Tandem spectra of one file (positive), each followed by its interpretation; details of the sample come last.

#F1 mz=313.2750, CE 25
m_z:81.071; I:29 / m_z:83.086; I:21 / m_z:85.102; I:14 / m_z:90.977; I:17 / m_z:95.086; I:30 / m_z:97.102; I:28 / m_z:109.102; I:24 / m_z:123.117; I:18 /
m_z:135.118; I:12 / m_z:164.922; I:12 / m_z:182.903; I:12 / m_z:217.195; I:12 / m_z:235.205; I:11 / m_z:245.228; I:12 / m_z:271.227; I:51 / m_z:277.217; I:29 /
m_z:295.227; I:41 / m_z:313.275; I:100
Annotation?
Composition C19H37O3+; not identified further. May be an in-source fragment. (p = 0.99) The spectrum may be mixed. tR 3.9 min.
Annotated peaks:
- m/z 81.071 C6H9+
- m/z 83.086 C6H11+
- m/z 85.102 C6H13+
- m/z 95.086 C7H11+
- m/z 97.102 C7H13+
- m/z 109.102 C8H13+
- m/z 123.117 C9H15+
- m/z 135.118 C10H15+
- m/z 245.228 C18H29+
- m/z 313.275 C19H37O3+ precursor

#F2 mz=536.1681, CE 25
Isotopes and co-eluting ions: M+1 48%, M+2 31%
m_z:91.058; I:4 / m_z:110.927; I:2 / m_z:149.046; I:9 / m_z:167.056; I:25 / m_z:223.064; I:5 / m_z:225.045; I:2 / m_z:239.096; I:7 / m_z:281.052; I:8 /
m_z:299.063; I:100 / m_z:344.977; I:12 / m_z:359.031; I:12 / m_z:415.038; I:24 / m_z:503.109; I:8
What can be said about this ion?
Reads as siloxane background ion. (p = 0.95). tR 3.9 min.

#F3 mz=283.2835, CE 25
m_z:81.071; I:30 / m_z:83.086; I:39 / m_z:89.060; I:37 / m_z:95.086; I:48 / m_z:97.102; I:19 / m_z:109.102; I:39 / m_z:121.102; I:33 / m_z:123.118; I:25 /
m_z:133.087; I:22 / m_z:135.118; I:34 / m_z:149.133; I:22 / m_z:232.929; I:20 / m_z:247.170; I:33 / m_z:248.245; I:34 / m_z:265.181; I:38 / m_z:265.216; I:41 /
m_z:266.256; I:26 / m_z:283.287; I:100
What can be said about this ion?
Composition C18H36NO+; not identified further. What was isolated is the M+1 isotope of that ion. The spectrum may be mixed. tR 3.9 min.

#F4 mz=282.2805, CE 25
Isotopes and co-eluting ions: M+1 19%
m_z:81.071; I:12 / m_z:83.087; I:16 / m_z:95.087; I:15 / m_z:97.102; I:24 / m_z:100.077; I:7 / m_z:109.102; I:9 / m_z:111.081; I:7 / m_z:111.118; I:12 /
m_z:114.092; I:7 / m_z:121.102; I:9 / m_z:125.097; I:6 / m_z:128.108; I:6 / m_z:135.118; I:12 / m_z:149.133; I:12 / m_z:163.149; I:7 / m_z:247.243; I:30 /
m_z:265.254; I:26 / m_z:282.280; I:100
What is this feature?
Composition C18H36NO+; not identified further. Likely class: Fatty Acyls. (p = 1.00). tR 3.8 min.
Annotated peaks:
- m/z 81.071 C6H9+
- m/z 83.087 C6H11+
- m/z 95.087 C7H11+
- m/z 97.102 C7H13+
- m/z 100.077 C5H10NO+
- m/z 109.102 C8H13+
- m/z 111.081 C7H11O+
- m/z 111.118 C8H15+
- m/z 114.092 C6H12NO+
- m/z 121.102 C9H13+
- m/z 125.097 C8H13O+
- m/z 128.108 C7H14NO+
- m/z 135.118 C10H15+
- m/z 149.133 C11H17+
- m/z 282.280 C18H36NO+ precursor

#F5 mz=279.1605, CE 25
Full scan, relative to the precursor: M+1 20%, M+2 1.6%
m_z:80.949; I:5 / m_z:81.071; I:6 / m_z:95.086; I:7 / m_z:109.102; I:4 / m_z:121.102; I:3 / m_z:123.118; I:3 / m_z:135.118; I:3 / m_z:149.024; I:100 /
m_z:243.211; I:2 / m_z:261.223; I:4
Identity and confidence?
Likely formula C16H22O4 ([M+H]+, ion C16H23O4+). Likely class: Benzene and substituted derivatives. (p = 0.94). tR 3.9 min.
Annotated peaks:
- m/z 81.071 C6H9+
- m/z 95.086 C7H11+
- m/z 109.102 C8H13+
- m/z 149.024 C8H5O3+
Chance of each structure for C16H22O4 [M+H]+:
- Dibutyl phthalate, CCCCOC(=O)c1ccccc1C(=O)OCCCC 0.30
- Diisobutyl phthalate, CC(C)COC(=O)c1ccccc1C(=O)OCC(C)C 0.08
- none of these 0.62

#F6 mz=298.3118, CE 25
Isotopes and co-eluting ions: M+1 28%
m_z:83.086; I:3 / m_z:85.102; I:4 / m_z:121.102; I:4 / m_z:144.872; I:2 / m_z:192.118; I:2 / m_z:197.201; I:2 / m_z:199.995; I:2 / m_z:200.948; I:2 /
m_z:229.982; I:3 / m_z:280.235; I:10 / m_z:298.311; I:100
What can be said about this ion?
Tentative composition C19H40NO+. tR 3.8 min.

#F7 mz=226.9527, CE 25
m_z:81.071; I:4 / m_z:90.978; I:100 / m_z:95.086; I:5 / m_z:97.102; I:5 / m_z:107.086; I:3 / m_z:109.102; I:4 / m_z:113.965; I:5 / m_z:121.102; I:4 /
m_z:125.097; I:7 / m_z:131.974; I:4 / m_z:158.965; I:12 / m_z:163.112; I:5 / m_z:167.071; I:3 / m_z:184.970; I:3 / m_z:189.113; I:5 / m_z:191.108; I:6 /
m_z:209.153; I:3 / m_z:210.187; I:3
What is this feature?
Likely salt cluster ion: C3HO4F3Na3+. (p = 0.97) The spectrum may be mixed. tR 3.9 min.

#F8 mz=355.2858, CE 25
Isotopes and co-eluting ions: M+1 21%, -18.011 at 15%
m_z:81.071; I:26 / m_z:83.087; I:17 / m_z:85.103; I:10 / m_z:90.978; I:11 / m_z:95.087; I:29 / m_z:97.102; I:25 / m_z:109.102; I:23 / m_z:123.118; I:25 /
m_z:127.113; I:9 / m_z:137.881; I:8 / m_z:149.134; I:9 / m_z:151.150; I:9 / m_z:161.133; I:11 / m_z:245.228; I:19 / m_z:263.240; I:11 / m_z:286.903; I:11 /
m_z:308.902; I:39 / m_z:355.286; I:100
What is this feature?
Composition C21H39O4+; not identified further. (p = 0.99). tR 3.9 min.
Annotated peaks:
- m/z 81.071 C6H9+
- m/z 83.087 C6H11+
- m/z 85.103 C6H13+
- m/z 95.087 C7H11+
- m/z 97.102 C7H13+
- m/z 109.102 C8H13+
- m/z 123.118 C9H15+
- m/z 127.113 C8H15O+
- m/z 149.134 C11H17+
- m/z 151.150 C11H19+
- m/z 161.133 C12H17+
- m/z 245.228 C18H29+
- m/z 263.240 C18H31O+
- m/z 355.286 C21H39O4+ precursor

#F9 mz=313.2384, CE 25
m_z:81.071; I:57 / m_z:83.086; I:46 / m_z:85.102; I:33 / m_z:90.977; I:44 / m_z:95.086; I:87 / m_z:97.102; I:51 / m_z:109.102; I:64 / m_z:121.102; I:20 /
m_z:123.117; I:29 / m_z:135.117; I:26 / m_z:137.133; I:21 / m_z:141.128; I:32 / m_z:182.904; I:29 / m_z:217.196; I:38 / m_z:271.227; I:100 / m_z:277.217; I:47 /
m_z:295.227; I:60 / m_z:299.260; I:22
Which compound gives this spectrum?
Composition C18H33O4+; not identified further. (p = 0.99) The spectrum may be mixed. tR 3.9 min.
Annotated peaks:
- m/z 81.071 C6H9+
- m/z 83.086 C6H11+
- m/z 85.102 C6H13+
- m/z 95.086 C7H11+
- m/z 97.102 C7H13+
- m/z 109.102 C8H13+
- m/z 121.102 C9H13+
- m/z 123.117 C9H15+
- m/z 135.117 C10H15+
- m/z 137.133 C10H17+
- m/z 141.128 C9H17O+

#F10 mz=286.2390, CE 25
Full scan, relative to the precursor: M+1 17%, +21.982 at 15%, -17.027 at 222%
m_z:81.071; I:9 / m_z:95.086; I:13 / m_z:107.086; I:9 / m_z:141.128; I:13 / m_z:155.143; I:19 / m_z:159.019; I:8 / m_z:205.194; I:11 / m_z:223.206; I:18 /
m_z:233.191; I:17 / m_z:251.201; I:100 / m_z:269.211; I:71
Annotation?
Tentative composition C16H32NO3+. A better scan would help confirm this. tR 3.8 min.

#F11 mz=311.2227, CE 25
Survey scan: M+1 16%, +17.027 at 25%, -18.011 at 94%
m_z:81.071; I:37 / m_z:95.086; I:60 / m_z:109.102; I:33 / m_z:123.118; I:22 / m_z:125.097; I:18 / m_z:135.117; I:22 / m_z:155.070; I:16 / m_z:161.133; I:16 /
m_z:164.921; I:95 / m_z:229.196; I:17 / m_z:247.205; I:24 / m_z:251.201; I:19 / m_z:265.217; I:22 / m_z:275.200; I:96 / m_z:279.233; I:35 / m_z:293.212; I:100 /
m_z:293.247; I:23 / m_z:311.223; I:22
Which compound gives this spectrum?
Composition C18H31O4+; not identified further. A better scan would help confirm this. tR 3.9 min.

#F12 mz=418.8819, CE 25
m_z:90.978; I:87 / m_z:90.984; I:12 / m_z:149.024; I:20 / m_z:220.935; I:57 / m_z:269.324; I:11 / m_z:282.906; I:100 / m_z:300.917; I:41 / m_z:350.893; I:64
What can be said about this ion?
Reads as inorganic or metal-containing ion. (p = 0.80) The spectrum may be mixed. tR 3.9 min.

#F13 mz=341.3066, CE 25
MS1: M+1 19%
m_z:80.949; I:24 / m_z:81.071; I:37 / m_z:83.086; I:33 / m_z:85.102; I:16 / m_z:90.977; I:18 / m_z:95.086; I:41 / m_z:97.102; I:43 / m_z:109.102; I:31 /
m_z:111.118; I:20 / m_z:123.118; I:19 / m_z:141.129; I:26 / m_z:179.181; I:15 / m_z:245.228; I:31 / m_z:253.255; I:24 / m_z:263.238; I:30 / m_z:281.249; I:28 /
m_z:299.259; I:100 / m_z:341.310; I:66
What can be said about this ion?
Likely formula C21H40O3 ([M+H]+, ion C21H41O3+). (p = 0.83). tR 3.9 min.
Annotated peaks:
- m/z 81.071 C6H9+
- m/z 83.086 C6H11+
- m/z 85.102 C6H13+
- m/z 95.086 C7H11+
- m/z 97.102 C7H13+
- m/z 109.102 C8H13+
- m/z 111.118 C8H15+
- m/z 123.118 C9H15+
- m/z 141.129 C9H17O+
- m/z 179.181 C13H23+
- m/z 245.228 C18H29+
- m/z 253.255 C17H33O+
- m/z 263.238 C18H31O+
- m/z 281.249 C18H33O2+
- m/z 341.310 C21H41O3+ precursor

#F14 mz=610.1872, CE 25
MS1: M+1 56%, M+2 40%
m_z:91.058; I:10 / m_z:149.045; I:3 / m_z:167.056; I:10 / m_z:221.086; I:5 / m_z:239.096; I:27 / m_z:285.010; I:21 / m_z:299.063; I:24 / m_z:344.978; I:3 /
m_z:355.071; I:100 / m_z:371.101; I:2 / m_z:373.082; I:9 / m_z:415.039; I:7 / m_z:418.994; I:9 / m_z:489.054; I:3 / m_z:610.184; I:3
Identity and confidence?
Reads as siloxane background ion. (p = 0.95). tR 3.9 min.

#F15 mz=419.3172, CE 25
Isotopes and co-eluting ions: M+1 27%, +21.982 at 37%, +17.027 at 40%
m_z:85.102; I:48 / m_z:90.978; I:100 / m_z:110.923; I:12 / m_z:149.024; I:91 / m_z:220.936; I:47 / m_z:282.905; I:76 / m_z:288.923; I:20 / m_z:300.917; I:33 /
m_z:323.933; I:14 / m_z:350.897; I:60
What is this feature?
Composition C26H43O4+; not identified further. Much of the strong signal is not assigned to this ion. tR 3.9 min.

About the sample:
Sample origin: Mus musculus
MS platform: Thermo Q Exactive Plus Orbitrap
Material: liver
Time: 16 weeks
Treatment: normal diet
Method: positive mode, reversed phase C18
Genotype: LBP overexpression knock-in (LBP KI/KI)
Run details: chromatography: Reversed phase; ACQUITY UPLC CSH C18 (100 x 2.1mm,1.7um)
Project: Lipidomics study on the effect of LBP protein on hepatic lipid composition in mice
